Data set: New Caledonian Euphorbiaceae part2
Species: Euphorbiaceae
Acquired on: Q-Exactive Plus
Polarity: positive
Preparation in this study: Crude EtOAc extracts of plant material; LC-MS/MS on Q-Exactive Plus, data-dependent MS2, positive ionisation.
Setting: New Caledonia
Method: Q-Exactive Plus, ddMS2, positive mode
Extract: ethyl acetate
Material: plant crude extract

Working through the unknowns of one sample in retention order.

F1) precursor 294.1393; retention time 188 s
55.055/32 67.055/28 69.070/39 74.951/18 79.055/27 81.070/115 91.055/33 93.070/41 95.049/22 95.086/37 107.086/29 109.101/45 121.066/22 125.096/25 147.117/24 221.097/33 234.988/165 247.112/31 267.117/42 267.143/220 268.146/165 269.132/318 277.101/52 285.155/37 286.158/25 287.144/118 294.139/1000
Tentative composition C14H22NaO5+. What was isolated is the M+1 isotope of that ion.

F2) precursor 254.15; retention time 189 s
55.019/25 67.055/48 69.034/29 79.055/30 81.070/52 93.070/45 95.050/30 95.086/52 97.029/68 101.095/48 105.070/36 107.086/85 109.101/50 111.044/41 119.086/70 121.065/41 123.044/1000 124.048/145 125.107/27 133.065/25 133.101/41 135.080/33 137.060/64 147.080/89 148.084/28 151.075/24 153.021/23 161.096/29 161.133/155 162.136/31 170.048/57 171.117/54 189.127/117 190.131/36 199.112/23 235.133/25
Small ions: 171.117 C13H15+, 161.133 C12H17+, 119.086 C9H11+, 109.101 C8H13+, 107.086 C8H11+, 97.029 C5H5O2+, 95.086 C7H11+, 81.070 C6H9+.

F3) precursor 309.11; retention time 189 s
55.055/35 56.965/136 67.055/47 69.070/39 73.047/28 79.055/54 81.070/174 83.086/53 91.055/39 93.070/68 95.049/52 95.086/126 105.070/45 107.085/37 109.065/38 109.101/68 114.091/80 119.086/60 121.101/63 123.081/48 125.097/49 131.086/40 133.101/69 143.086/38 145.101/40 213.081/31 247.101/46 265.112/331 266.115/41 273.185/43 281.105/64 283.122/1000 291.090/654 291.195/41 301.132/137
Small ions: 119.086 C9H11+, 109.101 C8H13+, 95.086 C7H11+, 93.070 C7H9+, 83.086 C6H11+, 81.070 C6H9+, 79.055 C6H7+.

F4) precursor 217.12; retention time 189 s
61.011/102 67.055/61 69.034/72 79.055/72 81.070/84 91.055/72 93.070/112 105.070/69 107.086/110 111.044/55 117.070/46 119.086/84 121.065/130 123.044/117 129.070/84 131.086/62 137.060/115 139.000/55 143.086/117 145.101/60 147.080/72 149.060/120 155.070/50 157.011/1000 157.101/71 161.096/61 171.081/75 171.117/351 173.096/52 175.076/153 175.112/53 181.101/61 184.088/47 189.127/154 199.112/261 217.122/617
Small ions: 145.101 C11H13+, 143.086 C11H11+, 119.086 C9H11+, 107.086 C8H11+, 105.070 C8H9+, 93.070 C7H9+, 91.055 C7H7+, 81.070 C6H9+, 79.055 C6H7+, 69.034 C4H5O+, 67.055 C5H7+.

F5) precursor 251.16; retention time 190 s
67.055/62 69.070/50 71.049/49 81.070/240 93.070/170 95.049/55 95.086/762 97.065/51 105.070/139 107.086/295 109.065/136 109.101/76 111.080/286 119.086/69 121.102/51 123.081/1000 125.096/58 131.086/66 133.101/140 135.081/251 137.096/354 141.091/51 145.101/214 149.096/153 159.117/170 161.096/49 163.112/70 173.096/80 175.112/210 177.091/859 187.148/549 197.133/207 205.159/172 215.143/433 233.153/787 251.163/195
Small ions: 109.101 C8H13+, 105.070 C8H9+, 93.070 C7H9+, 67.055 C5H7+.

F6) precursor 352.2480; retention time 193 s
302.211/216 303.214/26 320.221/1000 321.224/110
No annotation.

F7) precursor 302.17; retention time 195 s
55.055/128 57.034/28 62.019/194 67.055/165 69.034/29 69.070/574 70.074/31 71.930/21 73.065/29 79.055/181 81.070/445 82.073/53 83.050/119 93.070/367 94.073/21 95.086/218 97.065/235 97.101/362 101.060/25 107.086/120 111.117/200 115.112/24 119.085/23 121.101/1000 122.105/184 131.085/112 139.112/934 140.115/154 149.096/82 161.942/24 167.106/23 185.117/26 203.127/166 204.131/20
Small ions: 131.085 C10H11+, 111.117 C8H15+, 107.086 C8H11+, 97.101 C7H13+, 95.086 C7H11+, 93.070 C7H9+, 83.050 C5H7O+, 81.070 C6H9+, 79.055 C6H7+, 69.070 C5H9+, 67.055 C5H7+, 55.055 C4H7+.

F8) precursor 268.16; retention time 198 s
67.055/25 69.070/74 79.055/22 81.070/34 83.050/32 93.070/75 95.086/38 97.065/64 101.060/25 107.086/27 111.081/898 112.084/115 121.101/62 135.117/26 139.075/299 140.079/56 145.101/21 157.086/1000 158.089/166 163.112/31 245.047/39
Small ions: 69.070 C5H9+.

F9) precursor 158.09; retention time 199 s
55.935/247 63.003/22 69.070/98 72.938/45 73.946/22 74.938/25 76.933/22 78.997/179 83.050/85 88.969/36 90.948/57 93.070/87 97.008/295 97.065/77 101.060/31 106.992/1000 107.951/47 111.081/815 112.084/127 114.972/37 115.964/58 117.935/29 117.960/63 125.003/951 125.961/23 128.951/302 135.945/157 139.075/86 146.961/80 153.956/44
Unknown.

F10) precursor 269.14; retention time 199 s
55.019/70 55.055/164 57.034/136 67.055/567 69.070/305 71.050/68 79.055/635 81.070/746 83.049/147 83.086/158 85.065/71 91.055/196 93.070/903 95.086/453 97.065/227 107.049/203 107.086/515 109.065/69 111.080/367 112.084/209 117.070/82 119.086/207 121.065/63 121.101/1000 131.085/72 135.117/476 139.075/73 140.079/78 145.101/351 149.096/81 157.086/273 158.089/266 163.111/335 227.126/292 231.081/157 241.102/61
Small ions: 145.101 C11H13+, 135.117 C10H15+, 131.085 C10H11+, 119.086 C9H11+, 117.070 C9H9+, 107.086 C8H11+, 97.065 C6H9O+, 95.086 C7H11+, 93.070 C7H9+, 91.055 C7H7+, 85.065 C5H9O+, 83.086 C6H11+, 81.070 C6H9+, 79.055 C6H7+, 71.050 C4H7O+, 69.070 C5H9+, 67.055 C5H7+, 57.034 C3H5O+, 55.055 C4H7+, 55.019 C3H3O+.

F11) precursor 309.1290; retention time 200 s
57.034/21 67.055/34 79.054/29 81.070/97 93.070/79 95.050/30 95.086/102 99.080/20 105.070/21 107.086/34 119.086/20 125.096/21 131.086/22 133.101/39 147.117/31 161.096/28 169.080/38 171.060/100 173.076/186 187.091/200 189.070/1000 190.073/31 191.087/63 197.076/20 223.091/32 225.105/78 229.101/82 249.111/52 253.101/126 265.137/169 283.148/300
Small ions: 95.086 C7H11+, 93.070 C7H9+, 81.070 C6H9+.

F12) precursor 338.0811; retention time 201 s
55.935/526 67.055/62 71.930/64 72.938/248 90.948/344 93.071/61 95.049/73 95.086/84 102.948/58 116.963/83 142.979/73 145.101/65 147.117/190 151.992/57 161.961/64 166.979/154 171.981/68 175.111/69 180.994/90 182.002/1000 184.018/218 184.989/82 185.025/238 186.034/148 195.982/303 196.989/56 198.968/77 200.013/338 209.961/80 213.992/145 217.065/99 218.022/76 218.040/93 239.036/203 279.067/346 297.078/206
Small ions: 147.117 C11H15+, 145.101 C11H13+, 95.086 C7H11+, 93.071 C7H9+, 67.055 C5H7+.

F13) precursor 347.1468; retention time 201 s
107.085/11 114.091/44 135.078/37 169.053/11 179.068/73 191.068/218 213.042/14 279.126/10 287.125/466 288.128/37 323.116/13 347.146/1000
Unassigned.

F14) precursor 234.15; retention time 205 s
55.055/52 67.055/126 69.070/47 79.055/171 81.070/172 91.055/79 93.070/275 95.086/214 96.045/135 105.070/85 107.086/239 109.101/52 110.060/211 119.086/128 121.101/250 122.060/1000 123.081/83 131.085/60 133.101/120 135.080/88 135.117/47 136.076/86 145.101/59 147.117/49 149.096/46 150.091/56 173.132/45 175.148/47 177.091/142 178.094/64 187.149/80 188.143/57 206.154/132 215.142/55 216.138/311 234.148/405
Small ions: 145.101 C11H13+, 131.085 C10H11+, 119.086 C9H11+, 109.101 C8H13+, 107.086 C8H11+, 105.070 C8H9+, 95.086 C7H11+, 93.070 C7H9+, 91.055 C7H7+, 81.070 C6H9+, 79.055 C6H7+, 67.055 C5H7+, 55.055 C4H7+.

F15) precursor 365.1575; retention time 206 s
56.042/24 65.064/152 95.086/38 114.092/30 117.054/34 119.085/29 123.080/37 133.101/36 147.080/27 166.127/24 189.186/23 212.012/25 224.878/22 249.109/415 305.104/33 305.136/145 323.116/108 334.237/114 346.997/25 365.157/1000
Small ions: 119.085 C9H11+, 117.054 C5H9O3+, 114.092 C6H12NO+, 95.086 C7H11+.

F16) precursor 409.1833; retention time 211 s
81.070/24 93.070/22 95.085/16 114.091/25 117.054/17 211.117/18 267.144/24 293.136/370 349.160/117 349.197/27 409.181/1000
Small ions: 93.070 C7H9+, 81.070 C6H9+.
